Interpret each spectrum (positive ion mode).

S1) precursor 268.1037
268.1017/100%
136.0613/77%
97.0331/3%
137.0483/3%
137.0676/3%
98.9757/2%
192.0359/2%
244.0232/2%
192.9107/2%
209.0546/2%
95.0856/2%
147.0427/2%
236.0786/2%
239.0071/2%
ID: Neutral losses: C5H8O4 to 136.0613. Tentatively Adenosine, Nc1ncnc2c1ncn2C1OC(CO)C(O)C1O or a related isomer (C10H13N5O4, [M+H]+). Estimated probability 0.67. Eluted at 34 s.
Possible structures for C10H13N5O4 [M+H]+ (probability): Adenosine, Nc1ncnc2c1ncn2C1OC(CO)C(O)C1O 50% | 5-[(6-aminopurin-9-yl)methyl]oxolane-2,3,4-triol, Nc1ncnc2c1ncn2CC1OC(O)C(O)C1O 4% | other 46%

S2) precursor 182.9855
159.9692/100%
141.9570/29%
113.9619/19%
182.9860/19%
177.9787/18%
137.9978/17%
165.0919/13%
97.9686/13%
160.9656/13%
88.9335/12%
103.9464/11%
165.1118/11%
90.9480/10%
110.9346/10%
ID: Reads as inorganic or metal-containing ion. Estimated probability 0.80. Eluted at 31 s.

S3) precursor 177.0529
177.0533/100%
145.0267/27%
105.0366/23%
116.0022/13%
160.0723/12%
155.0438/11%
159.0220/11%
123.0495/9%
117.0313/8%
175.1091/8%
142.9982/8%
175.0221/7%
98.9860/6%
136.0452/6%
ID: Neutral losses: CH4O to 145.0267, C2H4O2 to 117.0313. Composition C10H9O3+; not identified further. This scan alone may not settle the call. Eluted at 35 s.

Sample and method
Sample origin: Citrus sinensis
Instrument: maXis 4G
Sample: material: leaf; extract: ethanol (100%)
Dataset: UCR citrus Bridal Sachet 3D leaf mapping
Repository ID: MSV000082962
